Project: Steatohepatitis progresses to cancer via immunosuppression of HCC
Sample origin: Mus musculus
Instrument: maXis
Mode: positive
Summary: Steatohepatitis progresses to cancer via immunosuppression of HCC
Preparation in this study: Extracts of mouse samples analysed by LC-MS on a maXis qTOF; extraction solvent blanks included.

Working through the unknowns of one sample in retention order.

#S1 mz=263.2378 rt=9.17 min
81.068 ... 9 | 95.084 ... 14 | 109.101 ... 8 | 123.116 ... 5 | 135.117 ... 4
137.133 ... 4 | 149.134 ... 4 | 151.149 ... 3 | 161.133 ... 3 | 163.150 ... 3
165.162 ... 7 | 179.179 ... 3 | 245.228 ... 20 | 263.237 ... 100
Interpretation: Composition C18H31O+; not identified further. This scan alone may not settle the call.

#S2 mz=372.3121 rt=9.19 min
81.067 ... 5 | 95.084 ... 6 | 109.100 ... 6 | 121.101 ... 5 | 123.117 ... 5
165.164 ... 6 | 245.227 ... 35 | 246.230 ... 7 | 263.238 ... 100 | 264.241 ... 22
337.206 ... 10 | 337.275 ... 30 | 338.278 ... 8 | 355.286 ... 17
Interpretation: Composition C21H42NO4+; not identified further. This scan alone may not settle the call.

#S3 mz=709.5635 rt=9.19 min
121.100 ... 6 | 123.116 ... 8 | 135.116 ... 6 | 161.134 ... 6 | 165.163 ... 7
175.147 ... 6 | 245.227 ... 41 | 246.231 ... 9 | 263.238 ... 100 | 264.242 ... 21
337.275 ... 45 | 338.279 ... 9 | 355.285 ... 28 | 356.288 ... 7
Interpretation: Composition C42H77O8+; not identified further.

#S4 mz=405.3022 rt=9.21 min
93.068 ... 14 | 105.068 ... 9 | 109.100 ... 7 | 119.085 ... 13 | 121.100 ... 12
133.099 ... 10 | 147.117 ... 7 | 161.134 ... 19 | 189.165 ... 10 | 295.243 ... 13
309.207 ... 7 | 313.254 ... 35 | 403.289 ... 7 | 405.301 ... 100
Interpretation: By mass alone: 147.117 C11H15+, 121.100 C9H13+, 119.085 C9H11+, 109.100 C8H13+.

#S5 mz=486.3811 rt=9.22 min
86.095 ... 16 | 132.101 ... 100 [C6H14NO2+] | 133.105 ... 5 | 134.105 ... 5
Interpretation: Tentative composition C27H52NO6+.

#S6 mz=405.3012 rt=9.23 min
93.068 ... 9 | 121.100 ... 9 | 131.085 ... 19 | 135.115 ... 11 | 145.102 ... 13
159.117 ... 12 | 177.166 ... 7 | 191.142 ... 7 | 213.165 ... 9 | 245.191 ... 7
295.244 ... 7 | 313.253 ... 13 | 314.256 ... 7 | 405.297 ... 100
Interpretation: Tentatively the lipid MG 22:5 (C25H40O4, [M+H]+).

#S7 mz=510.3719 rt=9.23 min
135.117 ... 8 [C10H15+] | 142.026 ... 100 [C2H9NO4P+] | 147.117 ... 11 [C11H15+] | 161.133 ... 5 | 201.168 ... 4
215.184 ... 4 | 341.306 ... 8 | 369.353 ... 45 | 370.358 ... 8
Interpretation: Tentatively CC(C)CCCC(C)C1CCC2C3CC=C4CC(OP(=O)(O)OCCN)CCC4(C)C3CCC12C or a related isomer (C29H52NO4P, [M+H]+). This scan alone may not settle the call.
Chance of each structure: CC(C)CCCC(C)C1CCC2C3CC=C4CC(OP(=O)(O)OCCN)CCC4(C)C3CCC12C as [M+H]+: 0.11; CC(C)CCCC(C)C1CCC2C3CC=C4CC(OP5(=O)OCCO5)CCC4(C)C3CCC12C as [M+NH4]+: 0.05; none of these: 0.84

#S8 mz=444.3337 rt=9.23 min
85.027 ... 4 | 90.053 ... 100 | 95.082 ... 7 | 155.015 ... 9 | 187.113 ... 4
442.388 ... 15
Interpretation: Tentative composition C24H46NO6+. This scan alone may not settle the call.

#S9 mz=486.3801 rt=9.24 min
86.094 ... 7 | 132.074 ... 5 | 132.102 ... 100 [C6H14NO2+] | 313.267 ... 6 | 374.263 ... 9
375.254 ... 5
Interpretation: Tentative composition C27H52NO6+.

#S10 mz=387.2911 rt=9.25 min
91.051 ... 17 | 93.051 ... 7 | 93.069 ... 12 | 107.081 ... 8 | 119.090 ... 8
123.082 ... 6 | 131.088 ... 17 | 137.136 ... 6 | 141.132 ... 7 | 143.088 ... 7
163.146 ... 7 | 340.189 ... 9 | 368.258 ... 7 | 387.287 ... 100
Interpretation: Tentative composition C25H39O3+. This scan alone may not settle the call.

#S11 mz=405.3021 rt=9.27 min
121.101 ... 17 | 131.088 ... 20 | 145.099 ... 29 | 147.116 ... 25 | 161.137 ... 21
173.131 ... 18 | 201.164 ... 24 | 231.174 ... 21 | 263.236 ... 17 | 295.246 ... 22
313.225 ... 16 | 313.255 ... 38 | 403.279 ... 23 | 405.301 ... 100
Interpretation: Tentative composition C25H41O4+.

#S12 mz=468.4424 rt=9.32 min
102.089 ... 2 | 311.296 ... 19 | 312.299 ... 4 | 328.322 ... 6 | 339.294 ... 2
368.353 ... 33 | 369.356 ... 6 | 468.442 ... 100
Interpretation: Tentative composition C29H58NO3+. This scan alone may not settle the call.

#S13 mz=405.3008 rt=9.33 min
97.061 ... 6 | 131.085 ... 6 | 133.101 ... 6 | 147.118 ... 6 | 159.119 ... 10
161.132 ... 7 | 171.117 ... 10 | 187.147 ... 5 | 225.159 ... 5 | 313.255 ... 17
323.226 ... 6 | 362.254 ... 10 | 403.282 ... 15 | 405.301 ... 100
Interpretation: Tentative composition C25H41O4+.

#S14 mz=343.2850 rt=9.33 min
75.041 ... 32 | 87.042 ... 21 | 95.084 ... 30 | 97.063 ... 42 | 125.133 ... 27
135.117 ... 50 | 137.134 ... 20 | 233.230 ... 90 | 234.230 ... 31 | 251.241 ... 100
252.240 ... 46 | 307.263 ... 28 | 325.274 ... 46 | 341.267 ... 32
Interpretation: Composition C20H39O4+; not identified further.

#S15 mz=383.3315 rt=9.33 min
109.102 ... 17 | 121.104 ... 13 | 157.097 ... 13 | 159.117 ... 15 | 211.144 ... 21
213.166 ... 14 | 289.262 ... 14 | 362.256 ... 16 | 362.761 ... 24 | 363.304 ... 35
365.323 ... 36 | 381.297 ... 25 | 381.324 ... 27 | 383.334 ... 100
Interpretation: By mass alone: 159.117 C12H15+.
